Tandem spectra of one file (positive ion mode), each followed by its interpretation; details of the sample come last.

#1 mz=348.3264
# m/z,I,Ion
58.0656,0.14,C3H8N+
81.0697,0.01,
91.0544,0.46,C7H7+
92.0577,0.02,
131.0017,0.05,
149.0122,0.13,
167.0229,0.02,
201.1637,0.01,
256.2637,0.23,C16H34NO+ loss of C7H8
257.2683,0.04,
285.1613,0.10,
294.1657,0.14,
299.1589,0.01,
348.3266,1.00,C23H42NO+ (precursor)
-> C23H42NO+; most likely C23H42NO as [M]+. No structure assigned. Class: Benzene and substituted derivatives. It comes off at 4.4 min.
Ranked candidates for C23H42NO [M]+: C[N+](C)(CCCCCCCCCCCCCCO)Cc1ccccc1 (in silico) 18% | something else 82%

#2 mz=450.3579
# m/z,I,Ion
81.0700,0.12,C6H9+
93.0701,0.06,C7H9+
95.0856,0.17,C7H11+
107.0855,0.08,C8H11+
109.1012,0.14,C8H13+
119.0857,0.06,C9H11+
121.1010,0.09,C9H13+
129.0548,0.05,C6H9O3+
133.1015,0.06,C10H13+
135.1170,0.12,C10H15+
147.1169,0.11,C11H15+
149.1323,0.10,C11H17+
159.1170,0.07,C12H15+
161.1325,0.17,C12H17+
163.1480,0.07,C12H19+
175.1481,0.10,C13H19+
189.1636,0.10,C14H21+
201.1639,0.10,C15H21+
203.1798,0.08,C15H23+
215.1798,0.17,C16H23+
229.1953,0.06,C17H25+
243.2112,0.10,C18H27+
257.2256,0.07,C19H29+
265.1800,0.05,C16H25O3+
397.3102,0.12,C27H41O2+ loss of 2 H2O + NH3
398.3140,0.05,
415.3209,1.00,C27H43O3+ loss of H2O + NH3
416.3237,0.34,
-> C27H48NO4+; most likely C27H44O4 as [M+NH4]+. No structure assigned. Class: Steroids and steroid derivatives. It comes off at 4.3 min.

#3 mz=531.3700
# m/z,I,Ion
57.0340,0.02,C3H5O+
81.0702,0.04,C6H9+
109.1012,0.06,C8H13+
112.9056,0.02,
119.0858,0.03,C9H11+
139.1121,0.02,C9H15O+
145.1017,0.03,C11H13+
147.1167,0.04,C11H15+
159.1171,0.03,C12H15+
161.1328,0.04,C12H17+
209.1331,0.03,C16H17+
276.2546,0.03,
305.1886,0.03,
350.8809,0.03,
381.3156,0.05,C27H41O+
399.3265,0.30,C27H43O2+
470.8546,0.03,
531.3706,1.00,C32H51O6+ (precursor)
-> Ion formula probably C32H51O6+. This scan alone may not settle the call. It comes off at 4.3 min.

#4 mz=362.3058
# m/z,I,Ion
57.0705,0.03,C4H9+
58.0656,0.16,C3H8N+
81.0702,0.01,
90.9766,0.03,
91.0543,0.47,C7H7+
92.0576,0.02,
149.0120,0.03,
149.0235,0.03,
270.2424,0.23,C16H32NO2+ loss of C7H8
271.2458,0.03,
362.3057,1.00,C23H40NO2+ (precursor)
-> Likely C[N+](C)(CCCCCCCCCCCCCC(=O)O)Cc1ccccc1 or a close isomer (C23H40NO2, [M]+). Class: Benzene and substituted derivatives. It comes off at 4.3 min.
Ranked candidates for C23H40NO2 [M]+: C[N+](C)(CCCCCCCCCCCCCC(=O)O)Cc1ccccc1 75% | something else 25%

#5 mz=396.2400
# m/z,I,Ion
57.0705,0.13,C4H9+
71.0860,0.42,C5H11+
81.0701,0.60,C6H9+
93.0699,0.28,C7H9+
95.0857,0.43,C7H11+
97.1012,0.35,C7H13+
105.0698,0.14,C8H9+
107.0858,0.28,C8H11+
109.1013,0.28,C8H13+
121.1015,0.48,C9H13+
123.1169,0.29,C9H15+
125.0965,0.52,C8H13O+
133.1014,0.14,C10H13+
141.1274,0.69,C9H17O+
145.1011,0.24,C11H13+
147.1174,0.13,C11H15+
157.1009,0.16,C12H13+
159.1174,0.26,C12H15+
183.1377,0.12,C11H19O2+
189.1121,0.49,C9H17O4+
213.1629,0.12,C16H21+
227.1800,0.13,C17H23+
241.1952,0.12,
251.2370,0.14,C17H31O+
255.2109,0.15,
279.2315,1.00,
379.2136,0.49,C18H35O6S+ loss of NH3
379.3148,0.63,
-> Ion formula probably C18H38NO6S+. It comes off at 4.4 min.
Ranked candidates for C18H34O6S [M+NH4]+: CCCCCCCCC(=O)C(CCCCCCCC(=O)O)S(=O)(=O)O (in silico) 12% | 8-(3-octyloxiran-2-yl)-8-sulfooctanoic acid, CCCCCCCCC1OC1C(CCCCCCC(=O)O)S(=O)(=O)O 7% | 9-(3-heptyloxiran-2-yl)-9-sulfononanoic acid, CCCCCCCC1OC1C(CCCCCCCC(=O)O)S(=O)(=O)O 4% | something else 77%

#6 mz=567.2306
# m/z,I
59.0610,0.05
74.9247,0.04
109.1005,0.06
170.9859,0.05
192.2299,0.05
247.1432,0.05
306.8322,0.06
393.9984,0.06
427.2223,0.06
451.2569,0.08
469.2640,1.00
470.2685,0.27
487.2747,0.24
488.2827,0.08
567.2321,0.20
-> Mass differences fit SO3 to 487.2747. Small ions: 59.0610 C2H7N2+. It comes off at 4.4 min.

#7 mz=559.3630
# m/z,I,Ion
59.0497,0.29,C3H7O+
95.0856,0.16,C7H11+
105.0701,0.12,C8H9+
109.1013,0.11,C8H13+
119.0855,0.15,C9H11+
121.1012,0.13,C9H13+
133.1014,0.14,C10H13+
145.1016,0.18,C11H13+
147.1173,0.17,C11H15+
159.1177,0.16,C12H15+
163.1484,0.19,C12H19+
173.1329,0.28,C13H17+
175.1482,0.45,C13H19+
185.1328,0.23,C14H17+
187.1483,0.87,C14H19+
189.1638,0.25,C14H21+
199.1483,0.12,C15H19+
201.1640,1.00,C15H21+
202.1671,0.18,
203.1802,0.20,C15H23+
221.1539,0.12,C14H21O2+
229.1589,0.19,C16H21O+
321.2055,0.12,C19H29O4+
393.3172,0.16,C28H41O+
421.3105,0.33,C29H41O2+
422.3137,0.11,
439.3218,0.41,C29H43O3+
440.3241,0.12,
-> C33H51O7+; most likely C33H50O7 as [M+H]+. No structure assigned. Class: Prenol lipids. It comes off at 4.4 min.

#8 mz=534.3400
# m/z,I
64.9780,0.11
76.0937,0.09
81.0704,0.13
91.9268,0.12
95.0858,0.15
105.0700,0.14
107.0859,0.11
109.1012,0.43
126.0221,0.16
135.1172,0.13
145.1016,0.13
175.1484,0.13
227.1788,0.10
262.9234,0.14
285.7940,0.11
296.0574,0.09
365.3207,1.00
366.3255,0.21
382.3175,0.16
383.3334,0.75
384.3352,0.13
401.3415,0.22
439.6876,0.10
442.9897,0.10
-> Small ions: 145.1016 C11H13+, 135.1172 C10H15+, 109.1012 C8H13+, 107.0859 C8H11+, 105.0700 C8H9+, 95.0858 C7H11+, 81.0704 C6H9+. It comes off at 4.4 min.

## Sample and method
Source: Mus musculus
MS platform: Q Exactive
Preparation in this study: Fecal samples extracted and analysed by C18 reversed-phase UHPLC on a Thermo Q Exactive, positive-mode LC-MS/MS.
Latitude and longitude as deposited: 42.06 N, 87.67 W
Treatment: control (no sleep disruption)
Time: day 4 of sleep disruption
Medium: high-fat diet
Material: feces
Method: C18 RP UHPLC, Q Exactive, positive mode
Strain: C57BL/6N
Dataset: ONR MouseStudy
